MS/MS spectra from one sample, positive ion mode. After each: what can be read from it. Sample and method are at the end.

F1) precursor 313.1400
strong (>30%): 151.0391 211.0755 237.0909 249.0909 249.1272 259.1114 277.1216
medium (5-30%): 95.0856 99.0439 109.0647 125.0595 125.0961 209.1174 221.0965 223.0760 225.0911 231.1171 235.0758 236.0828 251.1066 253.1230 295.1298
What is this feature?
Neutral losses: H2O to 295.1298. By mass alone: 95.0856 C7H11+. Retention 2.6 min.

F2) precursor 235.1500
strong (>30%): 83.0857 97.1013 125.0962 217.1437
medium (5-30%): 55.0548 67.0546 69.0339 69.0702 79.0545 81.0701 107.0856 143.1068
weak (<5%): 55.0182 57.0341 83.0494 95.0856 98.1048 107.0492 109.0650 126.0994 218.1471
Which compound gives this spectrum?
By mass alone: 107.0856 C8H11+, 97.1013 C7H13+, 83.0857 C6H11+, 81.0701 C6H9+, 79.0545 C6H7+, 69.0702 C5H9+, 67.0546 C5H7+, 55.0548 C4H7+. Retention 2.3 min.

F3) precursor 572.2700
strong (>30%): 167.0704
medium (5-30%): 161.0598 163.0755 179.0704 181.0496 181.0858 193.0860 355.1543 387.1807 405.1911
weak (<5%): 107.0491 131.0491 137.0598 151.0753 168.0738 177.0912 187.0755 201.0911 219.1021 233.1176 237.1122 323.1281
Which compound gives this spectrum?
[M+NH4]+ of C27H38O12; a weak lead is Ssioriside, COc1cc(CC(CO)C(COC2OCC(O)C(O)C2O)Cc2cc(OC)c(O)c(OC)c2)cc(OC)c1O or something close to it. Likely class: Lignan glycosides. Estimated probability 0.69. Retention 2.6 min.
Chance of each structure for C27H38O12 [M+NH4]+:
Ssioriside, COc1cc(CC(CO)C(COC2OCC(O)C(O)C2O)Cc2cc(OC)c(O)c(OC)c2)cc(OC)c1O, p=0.69
other, p=0.31
Peaks:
161.0598 = C10H9O2+
163.0755 = C10H11O2+
167.0704 = C9H11O3+
179.0704 = C10H11O3+
181.0496 = C9H9O4+
181.0858 = C10H13O3+
193.0860 = C11H13O3+
233.1176 = C14H17O3+
405.1911 = C22H29O7+

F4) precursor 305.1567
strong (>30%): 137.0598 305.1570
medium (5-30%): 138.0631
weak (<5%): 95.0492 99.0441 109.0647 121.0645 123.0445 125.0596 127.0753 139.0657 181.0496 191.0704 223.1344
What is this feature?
[M+Na]+ of C12H26O7, probably Hexaethylene glycol, OCCOCCOCCOCCOCCOCCO. This ion alone may not settle the call. Estimated probability 0.78. Retention 1.6 min.
Peaks:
137.0598 = C8H9O2+
305.1570 = precursor

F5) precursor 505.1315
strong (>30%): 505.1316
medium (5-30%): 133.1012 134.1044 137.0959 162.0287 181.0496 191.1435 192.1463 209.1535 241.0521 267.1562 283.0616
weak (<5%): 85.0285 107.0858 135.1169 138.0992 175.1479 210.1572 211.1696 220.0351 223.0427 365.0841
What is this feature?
[M+Na]+ of C22H26O12; a weak lead is COc1cc(OC2OC(COC(=O)c3cc(OC)c(O)c(OC)c3)C(O)C(O)C2O)ccc1O or something close to it. A better scan would help confirm this. Estimated probability 0.50. Retention 2.5 min.
Chance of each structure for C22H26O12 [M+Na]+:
4-Hydroxy-2-methoxyphenol 1-O-(6-O-syringoyl)glucoside, COc1cc(O)ccc1OC1OC(COC(=O)c2cc(OC)c(O)c(OC)c2)C(O)C(O)C1O, p=0.09
COc1cc(OC2OC(COC(=O)c3cc(OC)c(O)c(OC)c3)C(O)C(O)C2O)ccc1O, p=0.06
other, p=0.85
Peaks:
85.0285 = C4H5O2+
107.0858 = C8H11+
135.1169 = C10H15+
137.0959 = C9H13O+
162.0287 = C7H7NaO3+•
175.1479 = C13H19+
181.0496 = C9H9O4+
191.1435 = C13H19O+
209.1535 = C13H21O2+
220.0351 = C9H9NaO5+•
223.0427 = C5H12NaO8+
283.0616 = C16H11O5+
365.0841 = C15H18NaO9+
505.1316 = precursor

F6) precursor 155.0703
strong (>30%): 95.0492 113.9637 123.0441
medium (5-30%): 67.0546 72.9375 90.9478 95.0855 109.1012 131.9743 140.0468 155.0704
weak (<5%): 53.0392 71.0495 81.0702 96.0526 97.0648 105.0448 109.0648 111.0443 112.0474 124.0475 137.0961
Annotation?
[M+H]+ of C8H10O3; best candidate, uncertain: Syringol, COc1cccc(OC)c1O. Estimated probability 0.53. Retention 2.3 min.
Chance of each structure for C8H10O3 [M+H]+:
Syringol, COc1cccc(OC)c1O, p=0.53
other, p=0.47
Peaks:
67.0546 = C5H7+ (loss of C3H4O3)
95.0492 = C6H7O+ (loss of C2H4O2)
123.0441 = C7H7O2+ (loss of CH4O)
155.0704 = precursor

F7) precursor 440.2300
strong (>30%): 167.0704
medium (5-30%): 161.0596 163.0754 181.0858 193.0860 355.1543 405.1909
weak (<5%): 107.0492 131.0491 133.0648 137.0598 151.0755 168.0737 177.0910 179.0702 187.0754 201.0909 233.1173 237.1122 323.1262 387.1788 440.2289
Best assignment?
[M+NH4]+ of C22H30O8; best candidate, uncertain: 5,5'-Dimethoxysecoisolariciresinol, COc1cc(CC(CO)C(CO)Cc2cc(OC)c(O)c(OC)c2)cc(OC)c1O. Estimated probability 0.54. Retention 2.7 min.
Chance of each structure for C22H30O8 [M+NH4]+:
5,5'-Dimethoxysecoisolariciresinol, COc1cc(CC(CO)C(CO)Cc2cc(OC)c(O)c(OC)c2)cc(OC)c1O, p=0.54
other, p=0.46
Peaks:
131.0491 = C9H7O+
161.0596 = C10H9O2+
163.0754 = C10H11O2+
167.0704 = C9H11O3+
177.0910 = C11H13O2+
181.0858 = C10H13O3+
193.0860 = C11H13O3+
233.1173 = C14H17O3+
355.1543 = C21H23O5+ (loss of CH11NO3)
405.1909 = C22H29O7+ (loss of H2O + NH3)
440.2289 = precursor

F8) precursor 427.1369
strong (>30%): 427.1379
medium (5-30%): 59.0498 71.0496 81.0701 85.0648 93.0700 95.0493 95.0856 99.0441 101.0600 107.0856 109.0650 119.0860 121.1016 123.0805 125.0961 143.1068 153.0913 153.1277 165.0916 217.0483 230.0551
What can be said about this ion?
C21H24NaO8+; most likely C21H24O8 as [M+Na]+. No structure assigned. Estimated probability 0.79. Retention 3.1 min.
Peaks:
59.0498 = C3H7O+
71.0496 = C4H7O+
81.0701 = C6H9+
85.0648 = C5H9O+
93.0700 = C7H9+
95.0493 = C6H7O+
95.0856 = C7H11+
99.0441 = C5H7O2+
101.0600 = C5H9O2+
107.0856 = C8H11+
109.0650 = C7H9O+
119.0860 = C9H11+
143.1068 = C8H15O2+
153.0913 = C9H13O2+
153.1277 = C10H17O+
165.0916 = C10H13O2+
217.0483 = C10H10NaO4+
230.0551 = C11H11NaO4+•
427.1379 = precursor

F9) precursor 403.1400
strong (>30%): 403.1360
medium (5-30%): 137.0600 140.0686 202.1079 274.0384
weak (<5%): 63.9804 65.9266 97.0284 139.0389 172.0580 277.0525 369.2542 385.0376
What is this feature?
Candidate ion formulas, none certain: C22H19N4O4+ (score 0.11, explains 67%). Retention 1.7 min.

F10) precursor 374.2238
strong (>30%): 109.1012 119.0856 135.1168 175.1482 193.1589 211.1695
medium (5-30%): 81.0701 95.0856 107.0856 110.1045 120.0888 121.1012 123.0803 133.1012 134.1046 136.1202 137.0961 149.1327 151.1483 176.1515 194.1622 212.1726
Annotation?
By mass alone: 151.1483 C11H19+, 149.1327 C11H17+, 135.1168 C10H15+, 119.0856 C9H11+, 109.1012 C8H13+, 107.0856 C8H11+, 95.0856 C7H11+, 81.0701 C6H9+. Retention 2.6 min.

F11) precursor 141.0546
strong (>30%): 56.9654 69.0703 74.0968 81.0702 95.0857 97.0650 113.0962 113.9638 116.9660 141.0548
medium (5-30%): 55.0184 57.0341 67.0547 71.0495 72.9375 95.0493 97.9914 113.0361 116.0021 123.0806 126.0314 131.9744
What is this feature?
Composition C7H9O3+; not identified further. Possibly formed in the source. Retention 1.7 min.

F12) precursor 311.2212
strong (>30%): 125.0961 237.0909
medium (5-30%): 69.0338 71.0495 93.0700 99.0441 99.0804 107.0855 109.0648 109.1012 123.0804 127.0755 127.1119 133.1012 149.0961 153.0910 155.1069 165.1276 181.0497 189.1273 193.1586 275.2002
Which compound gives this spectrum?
A weak lead: FA 18:3;O2, C18H30O4, [M+H]+. Estimated probability 0.57. Retention 2.5 min.
Peaks:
69.0338 = C4H5O+
71.0495 = C4H7O+
93.0700 = C7H9+
99.0441 = C5H7O2+
99.0804 = C6H11O+
107.0855 = C8H11+
109.0648 = C7H9O+
109.1012 = C8H13+
127.0755 = C7H11O2+
127.1119 = C8H15O+
149.0961 = C10H13O+
153.0910 = C9H13O2+
155.1069 = C9H15O2+
165.1276 = C11H17O+
193.1586 = C13H21O+
275.2002 = C18H27O2+ (loss of 2 H2O)

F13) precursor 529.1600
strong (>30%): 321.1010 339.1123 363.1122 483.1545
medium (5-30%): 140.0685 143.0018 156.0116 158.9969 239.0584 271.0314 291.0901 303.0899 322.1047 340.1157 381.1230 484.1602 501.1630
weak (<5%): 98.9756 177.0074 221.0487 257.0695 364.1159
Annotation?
Neutral losses: CH2O2 to 483.1545. Candidate ion formulas, none certain: C20H35O12P2+ (score 0.10, explains 97%). Retention 2.1 min.

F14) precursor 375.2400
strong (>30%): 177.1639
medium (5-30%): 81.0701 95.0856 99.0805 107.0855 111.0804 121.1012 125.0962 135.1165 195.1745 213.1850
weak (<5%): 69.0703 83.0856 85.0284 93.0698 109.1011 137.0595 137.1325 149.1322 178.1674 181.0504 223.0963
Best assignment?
[M+H]+ of C19H34O7; a weak lead is Tsangane L 3-glucoside, CC1=C(CCC(C)O)C(C)(C)CC(OC2OC(CO)C(O)C(O)C2O)C1 or something close to it. Likely class: Prenol lipids. Estimated probability 0.64. Retention 2.4 min.
Chance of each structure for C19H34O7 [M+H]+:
Tsangane L 3-glucoside, CC1=C(CCC(C)O)C(C)(C)CC(OC2OC(CO)C(O)C(O)C2O)C1, p=0.33
CC1=C(CCC(C)OC2OC(CO)C(O)C(O)C2O)C(C)(C)CC(O)C1, p=0.12
other, p=0.55
Peaks:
81.0701 = C6H9+
95.0856 = C7H11+
99.0805 = C6H11O+
107.0855 = C8H11+
111.0804 = C7H11O+
135.1165 = C10H15+
137.1325 = C10H17+
177.1639 = C13H21+
181.0504 = C9H9O4+
195.1745 = C13H23O+
213.1850 = C13H25O2+

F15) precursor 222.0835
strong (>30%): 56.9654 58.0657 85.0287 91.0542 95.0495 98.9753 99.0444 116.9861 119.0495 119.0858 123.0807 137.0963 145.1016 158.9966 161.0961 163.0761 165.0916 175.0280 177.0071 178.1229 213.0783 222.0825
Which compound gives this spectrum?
By mass alone: 145.1016 C11H13+, 99.0444 C5H7O2+, 95.0495 C6H7O+, 85.0287 C4H5O2+, 58.0657 C3H8N+. Retention 1.9 min.

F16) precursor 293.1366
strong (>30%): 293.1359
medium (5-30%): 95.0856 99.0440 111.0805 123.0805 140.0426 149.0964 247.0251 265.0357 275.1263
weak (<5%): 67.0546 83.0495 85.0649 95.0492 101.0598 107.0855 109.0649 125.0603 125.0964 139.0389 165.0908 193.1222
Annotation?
C14H22NaO5+; most likely C14H22O5 as [M+Na]+. No structure assigned. A better scan would help confirm this. Estimated probability 0.75. Retention 2.0 min.
Peaks:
67.0546 = C5H7+
83.0495 = C5H7O+
85.0649 = C5H9O+
95.0492 = C6H7O+
95.0856 = C7H11+
99.0440 = C5H7O2+
101.0598 = C5H9O2+
107.0855 = C8H11+
109.0649 = C7H9O+
111.0805 = C7H11O+
125.0603 = C7H9O2+
139.0389 = C7H7O3+
149.0964 = C10H13O+
165.0908 = C10H13O2+
193.1222 = C12H17O2+
275.1263 = C14H20NaO4+ (loss of H2O)
293.1359 = precursor

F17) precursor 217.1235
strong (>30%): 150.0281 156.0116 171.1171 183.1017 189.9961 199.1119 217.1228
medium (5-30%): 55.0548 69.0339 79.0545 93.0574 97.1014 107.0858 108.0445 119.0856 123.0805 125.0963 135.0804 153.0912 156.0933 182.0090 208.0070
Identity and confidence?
Composition C14H17O2+; not identified further. A better scan would help confirm this. Estimated probability 0.92. Retention 2.1 min.
Peaks:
55.0548 = C4H7+
69.0339 = C4H5O+
79.0545 = C6H7+
97.1014 = C7H13+
107.0858 = C8H11+
119.0856 = C9H11+ (loss of C5H6O2)
135.0804 = C9H11O+ (loss of C5H6O)
153.0912 = C9H13O2+ (loss of C5H4)
156.0933 = C12H12+•
171.1171 = C13H15+ (loss of CH2O2)
199.1119 = C14H15O+ (loss of H2O)
217.1228 = precursor

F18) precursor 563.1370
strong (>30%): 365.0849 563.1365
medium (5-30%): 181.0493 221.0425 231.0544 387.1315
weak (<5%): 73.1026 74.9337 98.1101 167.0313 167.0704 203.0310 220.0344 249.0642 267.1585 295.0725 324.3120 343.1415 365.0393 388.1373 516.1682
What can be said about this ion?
[M+Na]+ of C24H28O14; a weak lead is COc1cc(C(=O)OCC2OC(Oc3c(OC)cc(C(=O)O)cc3OC)C(O)C(O)C2O)cc(OC)c1O or something close to it. Estimated probability 0.56. Retention 2.3 min.
Chance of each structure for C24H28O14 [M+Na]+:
COc1cc(C(=O)OCC2OC(Oc3c(OC)cc(C(=O)O)cc3OC)C(O)C(O)C2O)cc(OC)c1O, p=0.56
COc1cc(C(=O)OCC2OC(OC(=O)c3cc(OC)c(O)c(OC)c3)C(O)C(O)C2O)cc(OC)c1O, p=0.12
other, p=0.32
Peaks:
181.0493 = C9H9O4+
203.0310 = C9H8NaO4+
220.0344 = C9H9NaO5+•
221.0425 = C9H10NaO5+
563.1365 = precursor

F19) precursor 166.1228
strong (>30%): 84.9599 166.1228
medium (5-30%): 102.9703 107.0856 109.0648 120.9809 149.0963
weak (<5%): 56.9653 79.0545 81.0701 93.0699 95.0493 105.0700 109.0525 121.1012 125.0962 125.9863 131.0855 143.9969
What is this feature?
Composition C10H16NO+; not identified further. Retention 2.2 min.

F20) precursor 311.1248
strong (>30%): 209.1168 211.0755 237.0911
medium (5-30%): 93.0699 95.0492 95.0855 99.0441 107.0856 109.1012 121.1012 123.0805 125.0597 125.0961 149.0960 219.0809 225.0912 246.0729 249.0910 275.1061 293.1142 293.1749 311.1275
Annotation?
Tentative composition C14H19N2O6+. This spectrum alone may not be enough to confirm it. Retention 2.7 min.

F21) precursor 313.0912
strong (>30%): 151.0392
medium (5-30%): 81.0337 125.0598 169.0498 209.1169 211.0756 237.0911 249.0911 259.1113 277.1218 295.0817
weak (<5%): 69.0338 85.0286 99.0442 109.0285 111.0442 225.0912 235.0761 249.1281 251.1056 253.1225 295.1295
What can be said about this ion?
Tentative composition C14H17O8+. Estimated probability 0.88. Retention 2.4 min.
Peaks:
69.0338 = C4H5O+
81.0337 = C5H5O+
85.0286 = C4H5O2+
109.0285 = C6H5O2+
125.0598 = C7H9O2+
151.0392 = C8H7O3+
169.0498 = C8H9O4+
295.0817 = C14H15O7+ (loss of H2O)

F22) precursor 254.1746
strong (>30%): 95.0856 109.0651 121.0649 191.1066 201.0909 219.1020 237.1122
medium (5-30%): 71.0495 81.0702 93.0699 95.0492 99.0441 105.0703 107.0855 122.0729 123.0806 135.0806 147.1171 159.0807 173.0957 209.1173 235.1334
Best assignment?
C14H24NO3+; most likely C14H20O3 as [M+NH4]+. No structure assigned. Estimated probability 0.94. Retention 2.9 min.
Peaks:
71.0495 = C4H7O+
81.0702 = C6H9+
93.0699 = C7H9+
95.0492 = C6H7O+
95.0856 = C7H11+
99.0441 = C5H7O2+
105.0703 = C8H9+
107.0855 = C8H11+
109.0651 = C7H9O+
121.0649 = C8H9O+
122.0729 = C8H10O+•
135.0806 = C9H11O+
147.1171 = C11H15+
159.0807 = C11H11O+ (loss of C3H13NO2)
173.0957 = C12H13O+ (loss of C2H11NO2)
191.1066 = C12H15O2+ (loss of C2H9NO)
209.1173 = C12H17O3+ (loss of C2H7N)

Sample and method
Organism or sample type: Homo sapiens
MS platform: Q Exactive
Sample metadata: extract: ethanol-water (9:1); material: nasal cavity; clinical group: healthy; method: C18 positive ESI, Q Exactive
Dataset: Amerindians UrbanizationGradient
Accession: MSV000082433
